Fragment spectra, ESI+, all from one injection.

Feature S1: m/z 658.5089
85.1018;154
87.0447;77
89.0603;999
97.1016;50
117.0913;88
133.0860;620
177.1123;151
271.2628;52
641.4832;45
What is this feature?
Tentatively C13-Alcohol-10-ethoxylate, CCCCCCCCCCCCCOCCOCCOCCOCCOCCOCCOCCOCCOCCOCCO or a related isomer (C33H68O11, [M+NH4]+). Likely class: Organooxygen compounds. (p = 0.52). Retention time: 11.0 min.
Annotated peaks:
- 85.1018: C6H13+
- 87.0447: C4H7O2+
- 89.0603: C4H9O2+
- 97.1016: C7H13+
- 117.0913: C6H13O2+
- 133.0860: C6H13O3+
- 177.1123: C8H17O4+
Chance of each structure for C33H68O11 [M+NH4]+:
- C13-Alcohol-10-ethoxylate, CCCCCCCCCCCCCOCCOCCOCCOCCOCCOCCOCCOCCOCCOCCO 0.41
- CC(C)CCCCCCCCCCOCCOCCOCCOCCOCCOCCOCCOCCOCCOCCO 0.05
- something else 0.54

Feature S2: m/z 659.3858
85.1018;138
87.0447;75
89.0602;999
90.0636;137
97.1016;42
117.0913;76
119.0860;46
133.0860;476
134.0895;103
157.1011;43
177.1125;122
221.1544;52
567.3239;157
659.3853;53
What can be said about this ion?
Best ion formula, uncertain: C32H51N8O7+. This spectrum alone may not be enough to confirm it. (p = 0.64). Retention time: 11.0 min.
Annotated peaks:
- 85.1018: C6H13+
- 87.0447: C4H7O2+
- 97.1016: C7H13+
- 117.0913: C6H13O2+
- 119.0860: C9H11+
- 157.1011: C12H13+
- 221.1544: C14H21O2+
- 659.3853: C32H51N8O7+ precursor
Chance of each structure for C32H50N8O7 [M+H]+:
- CC(C)CC(NC(=O)C(Cc1cnc[nH]1)NC(=O)C(N)C(C)C)C(=O)N1CCCC1C(=O)N1CCCC1C(=O)N1CCCC1C(=O)O 0.18
- CCC(C)C(NC(=O)C(Cc1cnc[nH]1)NC(=O)C(N)C(C)C)C(=O)N1CCCC1C(=O)N1CCCC1C(=O)N1CCCC1C(=O)O (in silico) 0.03
- something else 0.79

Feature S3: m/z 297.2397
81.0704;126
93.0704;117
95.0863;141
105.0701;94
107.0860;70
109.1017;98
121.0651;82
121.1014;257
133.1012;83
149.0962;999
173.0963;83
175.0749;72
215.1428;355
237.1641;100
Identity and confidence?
Composition C16H34NaO3+; not identified further. This ion alone may not settle the call. Retention time: 10.9 min.

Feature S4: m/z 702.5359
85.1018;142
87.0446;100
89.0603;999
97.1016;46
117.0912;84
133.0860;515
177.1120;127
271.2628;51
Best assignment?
Likely formula C35H72O12 ([M+NH4]+, ion C35H76NO12+). Likely class: Organooxygen compounds. (p = 0.80). Retention time: 11.0 min.
Annotated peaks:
- 85.1018: C6H13+
- 87.0446: C4H7O2+
- 89.0603: C4H9O2+
- 97.1016: C7H13+
- 117.0912: C6H13O2+
- 133.0860: C6H13O3+
- 177.1120: C8H17O4+
Chance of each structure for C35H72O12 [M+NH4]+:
- CCCCCCCCCCCCCOCCOCCOCCOCCOCCOCCOCCOCCOCCOCCOCCO 0.47
- CC(C)CCCCCCCCCCOCCOCCOCCOCCOCCOCCOCCOCCOCCOCCOCCO 0.04
- something else 0.49

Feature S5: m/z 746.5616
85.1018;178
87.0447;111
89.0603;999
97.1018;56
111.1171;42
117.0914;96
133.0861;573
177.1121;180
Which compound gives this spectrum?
Tentatively CCCCCCCCCCCCCOCCOCCOCCOCCOCCOCCOCCOCCOCCOCCOCCOCCO or a related isomer (C37H76O13, [M+NH4]+). (p = 0.50). Retention time: 11.0 min.
Annotated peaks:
- 85.1018: C6H13+
- 87.0447: C4H7O2+
- 89.0603: C4H9O2+
- 97.1018: C7H13+
- 111.1171: C8H15+
- 117.0914: C6H13O2+
- 133.0861: C6H13O3+
- 177.1121: C8H17O4+
Chance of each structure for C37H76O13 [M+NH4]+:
- CCCCCCCCCCCCCOCCOCCOCCOCCOCCOCCOCCOCCOCCOCCOCCOCCO 0.37
- CC(C)CCCCCCCCCCOCCOCCOCCOCCOCCOCCOCCOCCOCCOCCOCCOCCO 0.04
- something else 0.59

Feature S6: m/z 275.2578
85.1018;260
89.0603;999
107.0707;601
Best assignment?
[M+H]+ of C16H34O3; probably 2-(2-dodecoxyethoxy)ethanol, CCCCCCCCCCCCOCCOCCO or a near isomer. Likely class: Organooxygen compounds. (p = 0.76). Retention time: 10.9 min.
Annotated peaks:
- 85.1018: C6H13+ (C10H22O3 lost)
- 107.0707: C4H11O3+ (C12H24 lost)
Chance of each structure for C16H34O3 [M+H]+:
- 2-(2-dodecoxyethoxy)ethanol, CCCCCCCCCCCCOCCOCCO 0.76
- something else 0.24

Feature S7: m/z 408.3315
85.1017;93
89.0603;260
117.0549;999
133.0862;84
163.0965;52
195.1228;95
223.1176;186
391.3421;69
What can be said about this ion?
[M+NH4]+ of C21H42O6; probably methyl 2-[2-[2-(2-dodecoxyethoxy)ethoxy]ethoxy]acetate, CCCCCCCCCCCCOCCOCCOCCOCC(=O)OC or a near isomer. Likely class: Carboxylic acids and derivatives. (p = 0.72). Retention time: 11.1 min.
Annotated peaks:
- 85.1017: C6H13+
- 117.0549: C5H9O3+
- 163.0965: C7H15O4+
- 195.1228: C8H19O5+
- 223.1176: C9H19O6+ (C12H27N lost)
Chance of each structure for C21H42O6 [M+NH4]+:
- methyl 2-[2-[2-(2-dodecoxyethoxy)ethoxy]ethoxy]acetate, CCCCCCCCCCCCOCCOCCOCCOCC(=O)OC 0.72
- something else 0.28

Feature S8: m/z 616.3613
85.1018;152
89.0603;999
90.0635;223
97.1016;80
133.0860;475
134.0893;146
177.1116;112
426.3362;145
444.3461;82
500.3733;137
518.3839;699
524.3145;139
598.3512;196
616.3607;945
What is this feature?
Ranked ion formulas (unconfirmed): C31H55NO9P+ (score 0.81, explains 76%). The first would be C31H54NO9P as [M+H]+. Assuming C31H55NO9P+: fragments: 598.3512 C31H53NO8P+, 524.3145 C28H47NO6P+, 518.3839 C31H52NO5+, 426.3362 C21H49NO5P+, 97.1016 C7H13+, 85.1018 C6H13+. Retention time: 11.0 min.

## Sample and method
Source given for the study: environmental samples
Instrument: Q Exactive
Preparation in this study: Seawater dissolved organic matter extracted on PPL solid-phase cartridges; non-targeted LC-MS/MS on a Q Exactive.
Extract: PPL solid-phase extraction
Setting: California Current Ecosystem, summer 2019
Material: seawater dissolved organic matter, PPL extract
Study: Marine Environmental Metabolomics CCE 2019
